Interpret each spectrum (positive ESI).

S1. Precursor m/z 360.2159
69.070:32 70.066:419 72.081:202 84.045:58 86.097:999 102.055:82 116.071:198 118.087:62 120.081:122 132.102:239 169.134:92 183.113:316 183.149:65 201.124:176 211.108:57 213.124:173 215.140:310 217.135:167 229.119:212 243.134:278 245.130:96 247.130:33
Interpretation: Small ions: 132.102 C6H14NO2+, 86.097 C5H12N+, 70.066 C4H8N+. Commonly read as 86.097 (leucine or isoleucine immonium), 70.066 (proline immonium), though other structures fit. Eluted at 1.9 min.

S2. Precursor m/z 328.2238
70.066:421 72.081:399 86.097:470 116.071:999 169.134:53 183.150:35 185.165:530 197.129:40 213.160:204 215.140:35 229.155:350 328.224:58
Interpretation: Tentatively Leu-Val-Pro, CC(C)CC(N)C(=O)NC(C(=O)N1CCCC1C(=O)O)C(C)C or a related isomer (C16H29N3O4, [M+H]+). (p = 0.52). Eluted at 1.9 min.
Structure candidates for C16H29N3O4 [M+H]+, most likely first: Ile-Val-Pro, CCC(C)C(N)C(=O)NC(C(=O)N1CCCC1C(=O)O)C(C)C (0.14); Leu-Val-Pro, CC(C)CC(N)C(=O)NC(C(=O)N1CCCC1C(=O)O)C(C)C (0.06); Val-Ile-Pro, CCC(C)C(NC(=O)C(N)C(C)C)C(=O)N1CCCC1C(=O)O (0.06); none of these (0.74)

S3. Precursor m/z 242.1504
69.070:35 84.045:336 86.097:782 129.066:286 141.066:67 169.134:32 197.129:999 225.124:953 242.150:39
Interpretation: Tentatively CC(C)CC1NC(=O)C(CCC(N)=O)NC1=O or a related isomer (C11H19N3O3, [M+H]+). Likely class: Carboxylic acids and derivatives. (p = 0.64). Eluted at 1.9 min.
Structure candidates for C11H19N3O3 [M+H]+, most likely first: CC(C)CC1NC(=O)C(CCC(N)=O)NC1=O (0.64); 3-(5-butan-2-yl-3,6-dioxopiperazin-2-yl)propanamide, CCC(C)C1NC(=O)C(CCC(N)=O)NC1=O (in silico) (0.03); none of these (0.33)

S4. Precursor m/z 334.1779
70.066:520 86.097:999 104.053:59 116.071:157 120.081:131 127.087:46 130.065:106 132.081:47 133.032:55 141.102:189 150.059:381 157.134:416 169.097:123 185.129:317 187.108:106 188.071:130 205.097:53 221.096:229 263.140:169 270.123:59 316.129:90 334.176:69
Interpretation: Best ion formula, uncertain: C17H24N3O4+. (p = 0.64). Eluted at 1.9 min.

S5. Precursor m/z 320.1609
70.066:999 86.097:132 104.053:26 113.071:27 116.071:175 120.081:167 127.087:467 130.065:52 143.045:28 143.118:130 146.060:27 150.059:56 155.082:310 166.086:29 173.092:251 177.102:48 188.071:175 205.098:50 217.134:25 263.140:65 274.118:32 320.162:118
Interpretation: Tentatively Gly-Phe-Pro, NCC(=O)NC(Cc1ccccc1)C(=O)N1CCCC1C(=O)O or a related isomer (C16H21N3O4, [M+H]+). (p = 0.51). Eluted at 2.0 min.
Structure candidates for C16H21N3O4 [M+H]+, most likely first: Gly-Phe-Pro, NCC(=O)NC(Cc1ccccc1)C(=O)N1CCCC1C(=O)O (0.34); Gly-Pro-Phe, NCC(=O)N1CCCC1C(=O)NC(Cc1ccccc1)C(=O)O (0.15); none of these (0.51)

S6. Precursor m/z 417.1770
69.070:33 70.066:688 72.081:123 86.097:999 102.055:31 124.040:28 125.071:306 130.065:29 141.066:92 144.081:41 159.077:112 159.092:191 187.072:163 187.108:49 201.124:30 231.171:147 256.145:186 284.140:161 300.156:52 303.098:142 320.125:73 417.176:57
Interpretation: [M+H]+ of C20H24N4O6; probably O=C(O)CC(NC(=O)C(Cc1c[nH]c2ccccc12)NC(=O)C1CCCN1)C(=O)O or a near isomer. Likely class: Peptidomimetics. (p = 0.73). Eluted at 2.0 min.
Structure candidates for C20H24N4O6 [M+H]+, most likely first: O=C(O)CC(NC(=O)C(Cc1c[nH]c2ccccc12)NC(=O)C1CCCN1)C(=O)O (0.73); none of these (0.27)

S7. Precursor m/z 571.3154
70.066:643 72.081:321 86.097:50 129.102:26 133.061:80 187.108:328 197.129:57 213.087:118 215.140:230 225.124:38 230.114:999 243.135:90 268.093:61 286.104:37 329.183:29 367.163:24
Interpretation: Small ions: 86.097 C5H12N+, 72.081 C4H10N+, 70.066 C4H8N+. Commonly read as 70.066 (proline immonium), though other structures fit. Eluted at 2.0 min.

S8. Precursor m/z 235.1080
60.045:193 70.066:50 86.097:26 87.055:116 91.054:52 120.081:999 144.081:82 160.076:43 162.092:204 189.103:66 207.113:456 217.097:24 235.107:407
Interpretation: Tentatively CYCLO(-PHE-SER), O=C1NC(Cc2ccccc2)C(=O)NC1CO or a related isomer (C12H14N2O3, [M+H]+). (p = 0.63). Eluted at 2.0 min.
Structure candidates, most likely first: CYCLO(-PHE-SER), O=C1NC(Cc2ccccc2)C(=O)NC1CO as [M+H]+ (0.63); Ser-phe, NC(CO)C(=O)NC(Cc1ccccc1)C(=O)O as [M+H-H2O]+ (0.06); none of these (0.31)

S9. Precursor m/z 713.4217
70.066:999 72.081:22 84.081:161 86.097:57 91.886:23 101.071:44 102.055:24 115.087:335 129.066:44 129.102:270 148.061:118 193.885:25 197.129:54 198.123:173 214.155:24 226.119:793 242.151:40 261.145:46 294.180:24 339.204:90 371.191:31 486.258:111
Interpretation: Ion C32H57N8O10+, likely [M+H]+ of C32H56N8O10; structure open. (p = 0.85). Eluted at 2.0 min.

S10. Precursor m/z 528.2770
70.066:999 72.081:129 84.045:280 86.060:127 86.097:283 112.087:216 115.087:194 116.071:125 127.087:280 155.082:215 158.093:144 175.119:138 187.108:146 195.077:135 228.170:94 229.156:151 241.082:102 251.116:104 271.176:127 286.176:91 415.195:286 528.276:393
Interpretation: Best ion formula, uncertain: C22H38N7O8+. (p = 0.53). Eluted at 2.1 min.

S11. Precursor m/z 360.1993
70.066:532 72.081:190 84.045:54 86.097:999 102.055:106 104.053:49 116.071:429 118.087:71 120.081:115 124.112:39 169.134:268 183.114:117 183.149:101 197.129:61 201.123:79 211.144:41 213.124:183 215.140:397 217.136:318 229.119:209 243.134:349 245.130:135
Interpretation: Small ions: 116.071 C5H10NO2+, 86.097 C5H12N+, 70.066 C4H8N+. Commonly read as 86.097 (leucine or isoleucine immonium), 70.066 (proline immonium), though other structures fit. Eluted at 2.1 min.

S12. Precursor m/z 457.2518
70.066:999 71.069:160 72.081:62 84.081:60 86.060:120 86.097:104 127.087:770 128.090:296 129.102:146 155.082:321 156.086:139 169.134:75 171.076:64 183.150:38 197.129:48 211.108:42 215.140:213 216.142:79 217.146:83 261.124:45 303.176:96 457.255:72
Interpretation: Small ions: 155.082 C7H11N2O2+, 127.087 C6H11N2O+, 70.066 C4H8N+. Commonly read as 70.066 (proline immonium), though other structures fit. Eluted at 2.1 min.

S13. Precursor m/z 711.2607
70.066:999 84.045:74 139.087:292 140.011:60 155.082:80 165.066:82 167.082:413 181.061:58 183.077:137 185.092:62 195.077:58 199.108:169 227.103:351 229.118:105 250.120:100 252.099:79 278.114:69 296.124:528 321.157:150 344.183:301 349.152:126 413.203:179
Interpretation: Small ions: 167.082 C8H11N2O2+, 139.087 C7H11N2O+, 70.066 C4H8N+. Commonly read as 70.066 (proline immonium), though other structures fit. Eluted at 2.1 min.

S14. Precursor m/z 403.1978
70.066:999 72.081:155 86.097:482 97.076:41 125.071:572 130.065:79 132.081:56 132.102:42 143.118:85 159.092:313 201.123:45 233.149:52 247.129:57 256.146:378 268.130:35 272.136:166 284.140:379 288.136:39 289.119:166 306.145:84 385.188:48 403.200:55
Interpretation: [M+H]+ of C20H26N4O5; probably CC(O)C(NC(=O)C(Cc1c[nH]c2ccccc12)NC(=O)C1CCCN1)C(=O)O or a near isomer. (p = 0.76). Eluted at 2.1 min.
Structure candidates for C20H26N4O5 [M+H]+, most likely first: CC(O)C(NC(=O)C(Cc1c[nH]c2ccccc12)NC(=O)C1CCCN1)C(=O)O (0.76); none of these (0.24)

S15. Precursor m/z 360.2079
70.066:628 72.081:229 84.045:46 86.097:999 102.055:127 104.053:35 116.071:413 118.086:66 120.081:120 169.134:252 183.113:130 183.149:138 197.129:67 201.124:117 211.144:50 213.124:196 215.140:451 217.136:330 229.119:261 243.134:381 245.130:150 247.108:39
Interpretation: Small ions: 116.071 C5H10NO2+, 86.097 C5H12N+, 70.066 C4H8N+. Commonly read as 86.097 (leucine or isoleucine immonium), 70.066 (proline immonium), though other structures fit. Eluted at 2.2 min.

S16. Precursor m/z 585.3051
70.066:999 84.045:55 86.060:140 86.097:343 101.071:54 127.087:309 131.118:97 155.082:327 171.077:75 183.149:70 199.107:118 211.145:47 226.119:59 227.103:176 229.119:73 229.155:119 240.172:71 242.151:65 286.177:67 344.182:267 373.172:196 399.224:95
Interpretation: Best ion formula, uncertain: C29H41N6O7+. This ion alone may not settle the call. (p = 0.72). Eluted at 2.2 min.

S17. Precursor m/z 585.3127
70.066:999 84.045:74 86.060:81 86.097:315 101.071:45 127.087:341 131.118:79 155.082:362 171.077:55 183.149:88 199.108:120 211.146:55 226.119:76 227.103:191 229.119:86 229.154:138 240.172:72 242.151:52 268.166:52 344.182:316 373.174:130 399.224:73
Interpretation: Small ions: 155.082 C7H11N2O2+, 127.087 C6H11N2O+, 70.066 C4H8N+. Commonly read as 70.066 (proline immonium), though other structures fit. Eluted at 2.2 min.

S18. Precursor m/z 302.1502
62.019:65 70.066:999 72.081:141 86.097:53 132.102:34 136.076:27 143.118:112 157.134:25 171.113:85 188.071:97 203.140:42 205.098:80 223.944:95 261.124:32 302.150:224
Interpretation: [M+H]+ of C16H19N3O3; probably prolyltryptophan, O=C(O)C(Cc1c[nH]c2ccccc12)NC(=O)C1CCCN1 or a near isomer. (p = 0.71). Eluted at 2.3 min.
Structure candidates for C16H19N3O3 [M+H]+, most likely first: prolyltryptophan, O=C(O)C(Cc1c[nH]c2ccccc12)NC(=O)C1CCCN1 (0.71); none of these (0.29)

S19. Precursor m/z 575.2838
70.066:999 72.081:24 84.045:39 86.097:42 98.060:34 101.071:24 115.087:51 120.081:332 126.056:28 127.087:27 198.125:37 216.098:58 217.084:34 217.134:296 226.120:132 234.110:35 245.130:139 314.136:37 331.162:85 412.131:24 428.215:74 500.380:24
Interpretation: [M+H]+ of C27H38N6O8; probably NC(=O)CCC(NC(=O)C1CCCN1C(=O)C1CCCN1C(=O)C(N)Cc1ccccc1)C(=O)NC(CO)C(=O)O or a near isomer. (p = 0.73). Eluted at 2.3 min.
Structure candidates for C27H38N6O8 [M+H]+, most likely first: NC(=O)CCC(NC(=O)C1CCCN1C(=O)C1CCCN1C(=O)C(N)Cc1ccccc1)C(=O)NC(CO)C(=O)O (0.73); none of these (0.27)

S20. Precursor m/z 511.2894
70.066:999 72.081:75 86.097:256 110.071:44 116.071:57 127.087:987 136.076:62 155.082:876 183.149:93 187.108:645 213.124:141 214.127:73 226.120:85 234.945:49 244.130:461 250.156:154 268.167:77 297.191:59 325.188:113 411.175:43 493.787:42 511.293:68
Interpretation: Best ion formula, uncertain: C23H39N6O7+. (p = 0.58). Eluted at 2.3 min.
Structure candidates for C23H38N6O7 [M+H]+, most likely first: CC(C)CC(NC(=O)C1CCCN1C(=O)CN)C(=O)NCC(=O)N1CCCC1C(=O)NC(C)C(=O)O (in silico) (0.10); none of these (0.90)

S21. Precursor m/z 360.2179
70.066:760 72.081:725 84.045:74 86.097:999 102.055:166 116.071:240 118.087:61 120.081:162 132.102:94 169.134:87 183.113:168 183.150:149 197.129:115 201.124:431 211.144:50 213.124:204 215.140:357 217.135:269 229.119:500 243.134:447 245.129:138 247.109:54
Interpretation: Small ions: 86.097 C5H12N+, 72.081 C4H10N+, 70.066 C4H8N+. Commonly read as 86.097 (leucine or isoleucine immonium), 70.066 (proline immonium), though other structures fit. Eluted at 2.3 min.

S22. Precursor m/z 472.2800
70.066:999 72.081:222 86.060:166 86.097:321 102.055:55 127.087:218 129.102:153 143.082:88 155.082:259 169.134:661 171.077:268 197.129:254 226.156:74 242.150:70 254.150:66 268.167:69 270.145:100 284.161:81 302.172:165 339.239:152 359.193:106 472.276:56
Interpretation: Small ions: 169.134 C9H17N2O+, 86.097 C5H12N+, 70.066 C4H8N+. Commonly read as 86.097 (leucine or isoleucine immonium), 70.066 (proline immonium), though other structures fit. Eluted at 2.5 min.

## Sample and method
Organism: Bacteroides thetaiotaomicron
Mass spectrometer: Q Exactive
Preparation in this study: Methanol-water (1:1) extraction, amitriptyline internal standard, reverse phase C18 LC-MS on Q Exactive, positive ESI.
Material: culture supernatant
Dose: 100 uL
Method: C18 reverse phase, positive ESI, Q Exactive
Medium: diluted BHI
Setting: anaerobic
Strain: VPI-5482
Extract: methanol-water (1:1)
Treatment: IQ
Time: 24 h
Study: Bacteroides thetaiotaomicron
Keywords: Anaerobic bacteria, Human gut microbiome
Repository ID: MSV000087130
